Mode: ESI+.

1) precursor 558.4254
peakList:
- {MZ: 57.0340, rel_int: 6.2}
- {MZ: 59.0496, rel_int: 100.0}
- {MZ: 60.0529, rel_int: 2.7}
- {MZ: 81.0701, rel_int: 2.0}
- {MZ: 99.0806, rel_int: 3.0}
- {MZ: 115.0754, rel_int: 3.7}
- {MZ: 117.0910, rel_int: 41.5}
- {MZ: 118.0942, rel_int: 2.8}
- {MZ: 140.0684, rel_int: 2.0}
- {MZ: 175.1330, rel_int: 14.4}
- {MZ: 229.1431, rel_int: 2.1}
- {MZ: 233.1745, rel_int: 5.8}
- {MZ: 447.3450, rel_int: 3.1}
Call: Likely PPG (9), CC(O)COC(C)COC(C)COC(C)COC(C)COC(C)COC(C)COC(C)COC(C)CO (C27H56O10, [M+NH4]+). (p = 0.89). RT 4.3 min.
Peaks: 233.1745 = C12H25O4+; 175.1330 = C9H19O3+; 117.0910 = C6H13O2+; 59.0496 = C3H7O+; 57.0340 = C3H5O+
Candidates for C27H56O10 [M+NH4]+, with the chance of each: PPG (9), CC(O)COC(C)COC(C)COC(C)COC(C)COC(C)COC(C)COC(C)COC(C)CO 89%; none of these 11%

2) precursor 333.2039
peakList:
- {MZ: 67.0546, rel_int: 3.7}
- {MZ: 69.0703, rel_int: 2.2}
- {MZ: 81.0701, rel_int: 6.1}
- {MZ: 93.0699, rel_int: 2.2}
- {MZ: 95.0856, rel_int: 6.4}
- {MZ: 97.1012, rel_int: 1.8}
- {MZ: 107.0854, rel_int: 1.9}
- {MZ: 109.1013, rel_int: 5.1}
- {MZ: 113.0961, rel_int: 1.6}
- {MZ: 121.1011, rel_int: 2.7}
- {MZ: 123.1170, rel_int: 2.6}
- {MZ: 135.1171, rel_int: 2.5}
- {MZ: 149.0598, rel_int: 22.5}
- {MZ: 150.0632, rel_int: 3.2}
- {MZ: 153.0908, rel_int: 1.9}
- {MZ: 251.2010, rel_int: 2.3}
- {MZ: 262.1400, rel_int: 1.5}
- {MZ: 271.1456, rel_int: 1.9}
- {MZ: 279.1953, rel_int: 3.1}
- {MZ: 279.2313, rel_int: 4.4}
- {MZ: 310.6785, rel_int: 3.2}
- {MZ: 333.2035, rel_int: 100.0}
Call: C18H30NaO4+; most likely C18H30O4 as [M+Na]+. No structure assigned. (p = 0.74). RT 4.3 min.
Peaks: 333.2035 = C18H30NaO4+ precursor; 279.1953 = C17H27O3+ loss of CH3NaO; 251.2010 = C16H27O2+ loss of C2H3NaO2; 153.0908 = C9H13O2+ loss of C9H17NaO2; 149.0598 = C9H9O2+ loss of C9H21NaO2; 135.1171 = C10H15+ loss of C8H15NaO4; 123.1170 = C9H15+; 113.0961 = C7H13O+; 109.1013 = C8H13+; 107.0854 = C8H11+; 97.1012 = C7H13+; 95.0856 = C7H11+; 93.0699 = C7H9+; 81.0701 = C6H9+; 69.0703 = C5H9+; 67.0546 = C5H7+

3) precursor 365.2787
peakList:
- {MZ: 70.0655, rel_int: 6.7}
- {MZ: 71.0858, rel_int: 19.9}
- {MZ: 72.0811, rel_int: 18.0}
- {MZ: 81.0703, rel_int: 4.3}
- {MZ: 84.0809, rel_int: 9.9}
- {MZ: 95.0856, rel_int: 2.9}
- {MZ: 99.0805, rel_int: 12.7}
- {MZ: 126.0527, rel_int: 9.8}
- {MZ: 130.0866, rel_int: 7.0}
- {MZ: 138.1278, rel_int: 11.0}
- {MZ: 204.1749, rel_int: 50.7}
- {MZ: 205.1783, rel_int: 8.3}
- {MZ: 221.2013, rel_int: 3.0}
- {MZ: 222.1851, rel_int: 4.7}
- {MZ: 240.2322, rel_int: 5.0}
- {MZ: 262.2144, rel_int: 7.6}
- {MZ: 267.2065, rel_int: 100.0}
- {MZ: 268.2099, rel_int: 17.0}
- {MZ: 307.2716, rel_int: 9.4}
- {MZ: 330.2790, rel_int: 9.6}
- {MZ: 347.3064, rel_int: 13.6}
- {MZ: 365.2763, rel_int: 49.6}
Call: [M+Na]+ of C19H38N2O3; a weak lead is Lauramidopropyl betaine, CCCCCCCCCCCC(=O)NCCC[N+](C)(C)CC(=O)[O-] or something close to it. (p = 0.57). RT 4.3 min.
Peaks: 365.2763 = C19H38N2NaO3+ precursor; 307.2716 = C17H36N2NaO+ loss of C2H2O2; 267.2065 = C15H27N2O2+ loss of C4H11NaO; 262.2144 = C15H29NNaO+ loss of C4H9NO2; 240.2322 = C15H30NO+ loss of C4H8NNaO2; 222.1851 = C14H24NO+ loss of C5H14NNaO2; 138.1278 = C9H16N+; 130.0866 = C6H12NO2+; 126.0527 = C4H9NNaO2+; 99.0805 = C6H11O+; 84.0809 = C5H10N+; 81.0703 = C6H9+; 72.0811 = C4H10N+; 71.0858 = C5H11+; 70.0655 = C4H8N+
Candidates for C19H38N2O3 [M+Na]+, with the chance of each: Lauramidopropyl betaine, CCCCCCCCCCCC(=O)NCCC[N+](C)(C)CC(=O)[O-] 57%; none of these 43%

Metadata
Organism or sample type: Mus musculus
MS platform: Q Exactive
Study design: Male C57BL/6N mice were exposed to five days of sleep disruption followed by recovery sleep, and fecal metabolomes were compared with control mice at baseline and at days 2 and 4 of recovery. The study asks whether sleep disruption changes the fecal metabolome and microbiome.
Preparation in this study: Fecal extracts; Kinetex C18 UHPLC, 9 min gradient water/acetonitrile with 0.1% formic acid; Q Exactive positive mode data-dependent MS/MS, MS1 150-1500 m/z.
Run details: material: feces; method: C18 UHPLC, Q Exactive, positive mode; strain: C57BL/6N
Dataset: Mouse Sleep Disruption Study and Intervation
Tags: Sleep Disruption
